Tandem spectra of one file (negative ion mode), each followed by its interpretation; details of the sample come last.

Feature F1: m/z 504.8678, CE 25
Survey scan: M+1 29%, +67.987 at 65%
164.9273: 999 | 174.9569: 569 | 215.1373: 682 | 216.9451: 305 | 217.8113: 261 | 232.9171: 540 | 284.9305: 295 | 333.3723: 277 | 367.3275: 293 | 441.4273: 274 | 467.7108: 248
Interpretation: Reads as inorganic or metal-containing ion. (p = 0.65). RT = 78 s

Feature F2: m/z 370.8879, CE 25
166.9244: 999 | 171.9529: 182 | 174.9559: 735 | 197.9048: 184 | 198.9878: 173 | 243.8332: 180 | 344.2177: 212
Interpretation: Reads as inorganic or metal-containing ion. (p = 0.65). RT = 102 s

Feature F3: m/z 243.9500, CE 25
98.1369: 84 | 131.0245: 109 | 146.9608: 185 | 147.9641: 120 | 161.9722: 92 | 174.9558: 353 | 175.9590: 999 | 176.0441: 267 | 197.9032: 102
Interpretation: Reads as inorganic or metal-containing ion. (p = 0.80). RT = 96 s

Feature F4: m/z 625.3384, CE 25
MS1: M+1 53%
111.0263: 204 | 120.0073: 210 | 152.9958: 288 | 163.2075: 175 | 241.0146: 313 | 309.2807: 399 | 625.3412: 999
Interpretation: Probably LPI 20:1, C29H55O12P, as [M-H]-. (p = 0.72). RT = 127 s.
Peak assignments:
  625.3412 precursor
  309.2807 C20H37O2-
  152.9958 C3H6O5P-

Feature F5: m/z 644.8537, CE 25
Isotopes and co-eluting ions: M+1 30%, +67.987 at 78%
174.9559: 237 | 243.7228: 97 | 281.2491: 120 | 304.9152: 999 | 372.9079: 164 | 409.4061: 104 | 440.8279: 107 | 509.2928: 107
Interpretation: Reads as inorganic or metal-containing ion. (p = 0.80). RT = 100 s

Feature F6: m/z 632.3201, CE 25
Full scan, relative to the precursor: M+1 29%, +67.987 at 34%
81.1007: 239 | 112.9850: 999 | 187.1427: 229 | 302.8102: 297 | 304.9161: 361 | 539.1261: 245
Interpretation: Best ion formula, uncertain: C28H52NNaO11P-. Another ion of the same compound would help confirm this. RT = 99 s

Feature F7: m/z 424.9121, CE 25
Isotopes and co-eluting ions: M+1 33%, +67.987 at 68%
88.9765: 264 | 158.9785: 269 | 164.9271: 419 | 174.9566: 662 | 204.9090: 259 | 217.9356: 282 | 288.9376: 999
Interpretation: Reads as inorganic or metal-containing ion. (p = 0.80). RT = 84 s

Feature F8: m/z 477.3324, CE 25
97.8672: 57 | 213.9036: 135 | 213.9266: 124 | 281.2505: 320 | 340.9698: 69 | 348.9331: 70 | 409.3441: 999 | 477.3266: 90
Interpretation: Best ion formula, uncertain: C25H46N2NaO5-. Another ion of the same compound would help confirm this. (p = 0.50). RT = 122 s.
Peak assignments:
  409.3441 C24H45N2O3- (CHNaO2 lost)

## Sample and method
Organism: Homo sapiens
Mass spectrometer: ABI Sciex 6600 TripleTOF
Preparation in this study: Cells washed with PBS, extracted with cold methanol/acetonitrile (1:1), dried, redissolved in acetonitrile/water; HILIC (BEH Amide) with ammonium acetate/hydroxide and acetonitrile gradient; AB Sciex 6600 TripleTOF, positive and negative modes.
Genotype: wild type
Strain: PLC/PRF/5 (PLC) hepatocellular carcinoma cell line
Material: Cultured cells
Sample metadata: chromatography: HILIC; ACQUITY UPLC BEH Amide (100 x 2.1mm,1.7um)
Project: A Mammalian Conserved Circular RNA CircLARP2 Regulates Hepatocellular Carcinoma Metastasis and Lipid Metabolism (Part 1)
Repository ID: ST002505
